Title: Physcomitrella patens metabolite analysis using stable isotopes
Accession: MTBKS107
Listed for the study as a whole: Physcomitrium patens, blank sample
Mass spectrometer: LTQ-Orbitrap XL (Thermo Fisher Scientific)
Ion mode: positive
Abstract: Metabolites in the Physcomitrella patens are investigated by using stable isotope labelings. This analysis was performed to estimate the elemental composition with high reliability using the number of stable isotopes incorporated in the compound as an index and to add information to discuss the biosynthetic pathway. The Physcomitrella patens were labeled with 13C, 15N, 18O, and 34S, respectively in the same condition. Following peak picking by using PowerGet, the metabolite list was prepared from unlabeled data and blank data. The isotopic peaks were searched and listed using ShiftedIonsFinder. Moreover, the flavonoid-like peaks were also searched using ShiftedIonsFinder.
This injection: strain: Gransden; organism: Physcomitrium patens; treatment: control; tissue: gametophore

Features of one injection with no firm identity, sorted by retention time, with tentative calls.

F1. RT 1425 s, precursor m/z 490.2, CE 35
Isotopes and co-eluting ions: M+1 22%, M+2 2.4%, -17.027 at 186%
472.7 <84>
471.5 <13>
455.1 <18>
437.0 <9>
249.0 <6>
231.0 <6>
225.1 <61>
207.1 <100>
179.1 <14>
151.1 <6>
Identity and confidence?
Tentative composition C22H36NO11+. The call may need more than this one scan.

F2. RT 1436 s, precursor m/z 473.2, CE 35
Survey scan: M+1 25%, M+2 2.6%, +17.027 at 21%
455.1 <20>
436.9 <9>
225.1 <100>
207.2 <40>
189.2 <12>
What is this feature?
Tentative composition C22H33O11+. The call may need more than this one scan. Confidence 0.53.

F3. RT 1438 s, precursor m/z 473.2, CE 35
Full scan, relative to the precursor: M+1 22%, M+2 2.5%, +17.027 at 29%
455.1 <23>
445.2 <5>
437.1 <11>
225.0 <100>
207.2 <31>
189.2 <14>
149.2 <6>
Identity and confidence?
Tentative composition C22H33O11+. The call may need more than this one scan. Confidence 0.61.

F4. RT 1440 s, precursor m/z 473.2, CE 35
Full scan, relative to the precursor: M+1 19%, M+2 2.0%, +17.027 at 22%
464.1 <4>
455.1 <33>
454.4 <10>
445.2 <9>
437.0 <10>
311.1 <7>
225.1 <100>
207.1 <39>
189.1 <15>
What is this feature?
Tentative composition C22H33O11+. The call may need more than this one scan.

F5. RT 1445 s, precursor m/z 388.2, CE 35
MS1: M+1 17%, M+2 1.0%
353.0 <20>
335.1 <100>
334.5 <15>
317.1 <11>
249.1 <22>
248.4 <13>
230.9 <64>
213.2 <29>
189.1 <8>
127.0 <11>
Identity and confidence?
Tentative composition C17H26NO9+. The call may need more than this one scan.

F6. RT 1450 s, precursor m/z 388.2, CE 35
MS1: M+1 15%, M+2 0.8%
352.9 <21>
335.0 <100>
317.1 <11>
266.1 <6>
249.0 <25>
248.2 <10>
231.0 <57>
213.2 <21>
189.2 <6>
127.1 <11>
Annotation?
Tentative composition C17H26NO9+. The call may need more than this one scan.

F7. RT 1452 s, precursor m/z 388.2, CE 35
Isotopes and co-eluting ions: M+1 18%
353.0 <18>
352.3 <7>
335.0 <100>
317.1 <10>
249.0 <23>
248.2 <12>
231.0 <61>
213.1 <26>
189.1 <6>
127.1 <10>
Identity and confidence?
Tentative composition C17H26NO9+. The call may need more than this one scan.

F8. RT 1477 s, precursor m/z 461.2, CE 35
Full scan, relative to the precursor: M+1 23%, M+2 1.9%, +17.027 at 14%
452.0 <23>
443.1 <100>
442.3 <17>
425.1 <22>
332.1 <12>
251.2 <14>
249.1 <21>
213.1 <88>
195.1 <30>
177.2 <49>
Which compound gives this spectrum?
Tentative composition C22H37O10+. The call may need more than this one scan.

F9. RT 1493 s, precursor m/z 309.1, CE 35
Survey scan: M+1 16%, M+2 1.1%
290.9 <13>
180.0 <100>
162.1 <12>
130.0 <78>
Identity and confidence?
Tentative composition C14H17N2O6+. The call may need more than this one scan. Confidence 0.61.

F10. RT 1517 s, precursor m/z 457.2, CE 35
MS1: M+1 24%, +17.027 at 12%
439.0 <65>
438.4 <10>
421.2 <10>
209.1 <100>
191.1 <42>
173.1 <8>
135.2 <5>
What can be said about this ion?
Tentative composition C22H33O10+. The call may need more than this one scan.

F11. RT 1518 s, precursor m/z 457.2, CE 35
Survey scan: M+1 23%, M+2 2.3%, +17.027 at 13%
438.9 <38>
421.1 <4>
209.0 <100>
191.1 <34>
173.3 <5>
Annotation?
Tentative composition C22H33O10+. The call may need more than this one scan. Confidence 0.68.

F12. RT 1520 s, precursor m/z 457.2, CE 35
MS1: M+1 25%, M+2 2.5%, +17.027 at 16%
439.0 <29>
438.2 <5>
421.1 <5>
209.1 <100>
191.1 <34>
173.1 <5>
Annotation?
Tentative composition C22H33O10+. The call may need more than this one scan. Confidence 0.57.

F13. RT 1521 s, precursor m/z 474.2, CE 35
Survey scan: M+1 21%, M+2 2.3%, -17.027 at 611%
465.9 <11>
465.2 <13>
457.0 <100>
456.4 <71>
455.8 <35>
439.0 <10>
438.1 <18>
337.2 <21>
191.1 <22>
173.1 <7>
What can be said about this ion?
Tentative composition C22H36NO10+. The call may need more than this one scan.

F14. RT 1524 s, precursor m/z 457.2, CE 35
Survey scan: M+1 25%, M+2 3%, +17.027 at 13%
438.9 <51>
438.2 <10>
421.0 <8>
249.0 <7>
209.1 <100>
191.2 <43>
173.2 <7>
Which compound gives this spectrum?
Tentative composition C22H33O10+. The call may need more than this one scan. Confidence 0.60.

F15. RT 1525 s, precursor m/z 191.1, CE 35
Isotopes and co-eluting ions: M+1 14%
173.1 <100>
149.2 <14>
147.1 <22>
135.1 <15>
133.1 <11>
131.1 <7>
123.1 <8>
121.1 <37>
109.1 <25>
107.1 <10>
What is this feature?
Tentative composition C13H19O+. The call may need more than this one scan.
